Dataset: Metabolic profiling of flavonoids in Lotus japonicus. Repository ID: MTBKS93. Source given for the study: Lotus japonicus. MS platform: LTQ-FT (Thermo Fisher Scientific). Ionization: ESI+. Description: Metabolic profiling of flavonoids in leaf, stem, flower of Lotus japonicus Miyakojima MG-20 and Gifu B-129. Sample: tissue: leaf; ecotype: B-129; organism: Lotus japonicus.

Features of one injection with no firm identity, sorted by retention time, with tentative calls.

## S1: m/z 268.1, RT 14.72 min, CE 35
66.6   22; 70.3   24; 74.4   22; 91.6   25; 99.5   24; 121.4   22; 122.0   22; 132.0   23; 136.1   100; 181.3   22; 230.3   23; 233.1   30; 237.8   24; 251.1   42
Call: Best ion formula, uncertain: C10H14N5O4+. This spectrum alone may not be enough to confirm it.

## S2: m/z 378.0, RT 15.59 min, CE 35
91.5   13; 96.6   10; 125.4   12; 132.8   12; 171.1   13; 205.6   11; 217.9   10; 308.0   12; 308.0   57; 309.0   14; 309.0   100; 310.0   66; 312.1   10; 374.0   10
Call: Best ion formula, uncertain: C15H17Cl3N3O2+. What was isolated is the M+2 isotope of that ion.

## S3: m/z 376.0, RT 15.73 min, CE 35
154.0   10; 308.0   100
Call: C15H16Cl3N3O2, seen as [M+H]+; assigned to Prochloraz, CCCN(CCOc1c(Cl)cc(Cl)cc1Cl)C(=O)n1ccnc1. This scan alone may not settle the call.
Candidates for C15H16Cl3N3O2 [M+H]+, with the chance of each: Prochloraz, CCCN(CCOc1c(Cl)cc(Cl)cc1Cl)C(=O)n1ccnc1: 91%; none of these: 9%

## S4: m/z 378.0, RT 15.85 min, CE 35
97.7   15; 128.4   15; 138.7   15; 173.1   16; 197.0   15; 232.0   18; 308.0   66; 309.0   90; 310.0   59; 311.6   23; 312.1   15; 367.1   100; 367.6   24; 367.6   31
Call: Best ion formula, uncertain: C15H17Cl3N3O2+. What was isolated is the M+2 isotope of that ion.

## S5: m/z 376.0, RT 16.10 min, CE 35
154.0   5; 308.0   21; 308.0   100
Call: C15H16Cl3N3O2, seen as [M+H]+; assigned to Prochloraz, CCCN(CCOc1c(Cl)cc(Cl)cc1Cl)C(=O)n1ccnc1. This scan alone may not settle the call.
Candidates for C15H16Cl3N3O2 [M+H]+, with the chance of each: Prochloraz, CCCN(CCOc1c(Cl)cc(Cl)cc1Cl)C(=O)n1ccnc1: 91%; none of these: 9%

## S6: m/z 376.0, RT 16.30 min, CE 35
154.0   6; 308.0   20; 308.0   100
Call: C15H16Cl3N3O2, seen as [M+H]+; assigned to Prochloraz, CCCN(CCOc1c(Cl)cc(Cl)cc1Cl)C(=O)n1ccnc1. This scan alone may not settle the call.
Candidates for C15H16Cl3N3O2 [M+H]+, with the chance of each: Prochloraz, CCCN(CCOc1c(Cl)cc(Cl)cc1Cl)C(=O)n1ccnc1: 91%; none of these: 9%

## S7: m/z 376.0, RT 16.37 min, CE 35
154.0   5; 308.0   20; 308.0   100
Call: C15H16Cl3N3O2, seen as [M+H]+; assigned to Prochloraz, CCCN(CCOc1c(Cl)cc(Cl)cc1Cl)C(=O)n1ccnc1. This scan alone may not settle the call.
Candidates for C15H16Cl3N3O2 [M+H]+, with the chance of each: Prochloraz, CCCN(CCOc1c(Cl)cc(Cl)cc1Cl)C(=O)n1ccnc1: 91%; none of these: 9%

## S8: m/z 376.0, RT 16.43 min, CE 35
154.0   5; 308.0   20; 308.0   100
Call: C15H16Cl3N3O2, seen as [M+H]+; assigned to Prochloraz, CCCN(CCOc1c(Cl)cc(Cl)cc1Cl)C(=O)n1ccnc1. This scan alone may not settle the call.
Candidates for C15H16Cl3N3O2 [M+H]+, with the chance of each: Prochloraz, CCCN(CCOc1c(Cl)cc(Cl)cc1Cl)C(=O)n1ccnc1: 91%; none of these: 9%

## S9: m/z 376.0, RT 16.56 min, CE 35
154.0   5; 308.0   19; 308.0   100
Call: C15H16Cl3N3O2, seen as [M+H]+; assigned to Prochloraz, CCCN(CCOc1c(Cl)cc(Cl)cc1Cl)C(=O)n1ccnc1. This scan alone may not settle the call.
Candidates for C15H16Cl3N3O2 [M+H]+, with the chance of each: Prochloraz, CCCN(CCOc1c(Cl)cc(Cl)cc1Cl)C(=O)n1ccnc1: 91%; none of these: 9%

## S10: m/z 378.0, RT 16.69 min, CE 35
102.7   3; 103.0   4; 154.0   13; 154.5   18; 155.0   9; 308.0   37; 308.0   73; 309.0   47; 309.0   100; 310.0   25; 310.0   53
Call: Best ion formula, uncertain: C15H17Cl3N3O2+. What was isolated is the M+2 isotope of that ion.

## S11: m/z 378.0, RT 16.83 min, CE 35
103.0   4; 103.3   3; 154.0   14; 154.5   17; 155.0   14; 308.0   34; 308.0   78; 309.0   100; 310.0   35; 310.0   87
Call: Best ion formula, uncertain: C15H17Cl3N3O2+. What was isolated is the M+2 isotope of that ion.

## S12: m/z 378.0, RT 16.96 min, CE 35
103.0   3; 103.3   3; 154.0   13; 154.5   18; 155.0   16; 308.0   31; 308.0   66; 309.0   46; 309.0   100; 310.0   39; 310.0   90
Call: Best ion formula, uncertain: C15H17Cl3N3O2+. What was isolated is the M+2 isotope of that ion.

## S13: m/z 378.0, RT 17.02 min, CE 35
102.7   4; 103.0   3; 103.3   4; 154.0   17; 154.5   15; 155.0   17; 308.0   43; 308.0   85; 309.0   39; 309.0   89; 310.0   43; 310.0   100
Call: Best ion formula, uncertain: C15H17Cl3N3O2+. What was isolated is the M+2 isotope of that ion.

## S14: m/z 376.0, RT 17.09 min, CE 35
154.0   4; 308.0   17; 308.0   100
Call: C15H16Cl3N3O2, seen as [M+H]+; assigned to Prochloraz, CCCN(CCOc1c(Cl)cc(Cl)cc1Cl)C(=O)n1ccnc1. This scan alone may not settle the call.
Candidates for C15H16Cl3N3O2 [M+H]+, with the chance of each: Prochloraz, CCCN(CCOc1c(Cl)cc(Cl)cc1Cl)C(=O)n1ccnc1: 91%; none of these: 9%

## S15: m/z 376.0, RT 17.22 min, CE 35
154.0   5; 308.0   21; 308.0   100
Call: C15H16Cl3N3O2, seen as [M+H]+; assigned to Prochloraz, CCCN(CCOc1c(Cl)cc(Cl)cc1Cl)C(=O)n1ccnc1. This scan alone may not settle the call.
Candidates for C15H16Cl3N3O2 [M+H]+, with the chance of each: Prochloraz, CCCN(CCOc1c(Cl)cc(Cl)cc1Cl)C(=O)n1ccnc1: 91%; none of these: 9%

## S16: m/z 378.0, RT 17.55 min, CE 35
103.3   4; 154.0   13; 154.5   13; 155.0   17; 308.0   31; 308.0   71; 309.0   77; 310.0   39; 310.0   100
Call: Best ion formula, uncertain: C15H17Cl3N3O2+. What was isolated is the M+2 isotope of that ion.

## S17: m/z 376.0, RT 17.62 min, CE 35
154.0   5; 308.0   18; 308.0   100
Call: C15H16Cl3N3O2, seen as [M+H]+; assigned to Prochloraz, CCCN(CCOc1c(Cl)cc(Cl)cc1Cl)C(=O)n1ccnc1. This scan alone may not settle the call.
Candidates for C15H16Cl3N3O2 [M+H]+, with the chance of each: Prochloraz, CCCN(CCOc1c(Cl)cc(Cl)cc1Cl)C(=O)n1ccnc1: 91%; none of these: 9%

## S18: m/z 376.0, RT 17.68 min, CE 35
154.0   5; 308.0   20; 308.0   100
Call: C15H16Cl3N3O2, seen as [M+H]+; assigned to Prochloraz, CCCN(CCOc1c(Cl)cc(Cl)cc1Cl)C(=O)n1ccnc1. This scan alone may not settle the call.
Candidates for C15H16Cl3N3O2 [M+H]+, with the chance of each: Prochloraz, CCCN(CCOc1c(Cl)cc(Cl)cc1Cl)C(=O)n1ccnc1: 91%; none of these: 9%

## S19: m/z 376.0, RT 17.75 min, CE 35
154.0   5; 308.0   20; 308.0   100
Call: C15H16Cl3N3O2, seen as [M+H]+; assigned to Prochloraz, CCCN(CCOc1c(Cl)cc(Cl)cc1Cl)C(=O)n1ccnc1. This scan alone may not settle the call.
Candidates for C15H16Cl3N3O2 [M+H]+, with the chance of each: Prochloraz, CCCN(CCOc1c(Cl)cc(Cl)cc1Cl)C(=O)n1ccnc1: 91%; none of these: 9%

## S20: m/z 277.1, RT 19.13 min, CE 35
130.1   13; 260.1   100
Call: Ion formula C11H21N2O6+; adduct and structure open. This scan alone may not settle the call.

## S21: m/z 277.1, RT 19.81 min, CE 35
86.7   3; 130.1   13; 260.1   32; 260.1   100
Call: Ion formula C11H21N2O6+; adduct and structure open. This scan alone may not settle the call.

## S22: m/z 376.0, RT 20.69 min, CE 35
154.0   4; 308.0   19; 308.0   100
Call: C15H16Cl3N3O2, seen as [M+H]+; assigned to Prochloraz, CCCN(CCOc1c(Cl)cc(Cl)cc1Cl)C(=O)n1ccnc1. This scan alone may not settle the call.
Candidates for C15H16Cl3N3O2 [M+H]+, with the chance of each: Prochloraz, CCCN(CCOc1c(Cl)cc(Cl)cc1Cl)C(=O)n1ccnc1: 91%; none of these: 9%

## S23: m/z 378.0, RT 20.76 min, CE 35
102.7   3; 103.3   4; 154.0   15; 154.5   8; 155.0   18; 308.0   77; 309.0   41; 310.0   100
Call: Best ion formula, uncertain: C15H17Cl3N3O2+. What was isolated is the M+2 isotope of that ion.

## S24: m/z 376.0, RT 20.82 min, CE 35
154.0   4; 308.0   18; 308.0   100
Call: C15H16Cl3N3O2, seen as [M+H]+; assigned to Prochloraz, CCCN(CCOc1c(Cl)cc(Cl)cc1Cl)C(=O)n1ccnc1. This scan alone may not settle the call.
Candidates for C15H16Cl3N3O2 [M+H]+, with the chance of each: Prochloraz, CCCN(CCOc1c(Cl)cc(Cl)cc1Cl)C(=O)n1ccnc1: 91%; none of these: 9%

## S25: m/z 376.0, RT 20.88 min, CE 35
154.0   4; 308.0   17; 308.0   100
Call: C15H16Cl3N3O2, seen as [M+H]+; assigned to Prochloraz, CCCN(CCOc1c(Cl)cc(Cl)cc1Cl)C(=O)n1ccnc1. This scan alone may not settle the call.
Candidates for C15H16Cl3N3O2 [M+H]+, with the chance of each: Prochloraz, CCCN(CCOc1c(Cl)cc(Cl)cc1Cl)C(=O)n1ccnc1: 91%; none of these: 9%

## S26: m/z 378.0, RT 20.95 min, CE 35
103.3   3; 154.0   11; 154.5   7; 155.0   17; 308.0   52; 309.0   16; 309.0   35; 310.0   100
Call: Best ion formula, uncertain: C15H17Cl3N3O2+. What was isolated is the M+2 isotope of that ion.

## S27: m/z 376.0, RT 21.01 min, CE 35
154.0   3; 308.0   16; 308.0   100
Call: C15H16Cl3N3O2, seen as [M+H]+; assigned to Prochloraz, CCCN(CCOc1c(Cl)cc(Cl)cc1Cl)C(=O)n1ccnc1. This scan alone may not settle the call.
Candidates for C15H16Cl3N3O2 [M+H]+, with the chance of each: Prochloraz, CCCN(CCOc1c(Cl)cc(Cl)cc1Cl)C(=O)n1ccnc1: 91%; none of these: 9%

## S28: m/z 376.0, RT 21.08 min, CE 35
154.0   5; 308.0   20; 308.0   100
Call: C15H16Cl3N3O2, seen as [M+H]+; assigned to Prochloraz, CCCN(CCOc1c(Cl)cc(Cl)cc1Cl)C(=O)n1ccnc1. This scan alone may not settle the call.
Candidates for C15H16Cl3N3O2 [M+H]+, with the chance of each: Prochloraz, CCCN(CCOc1c(Cl)cc(Cl)cc1Cl)C(=O)n1ccnc1: 91%; none of these: 9%

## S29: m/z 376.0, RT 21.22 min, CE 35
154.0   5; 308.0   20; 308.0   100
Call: C15H16Cl3N3O2, seen as [M+H]+; assigned to Prochloraz, CCCN(CCOc1c(Cl)cc(Cl)cc1Cl)C(=O)n1ccnc1. This scan alone may not settle the call.
Candidates for C15H16Cl3N3O2 [M+H]+, with the chance of each: Prochloraz, CCCN(CCOc1c(Cl)cc(Cl)cc1Cl)C(=O)n1ccnc1: 91%; none of these: 9%
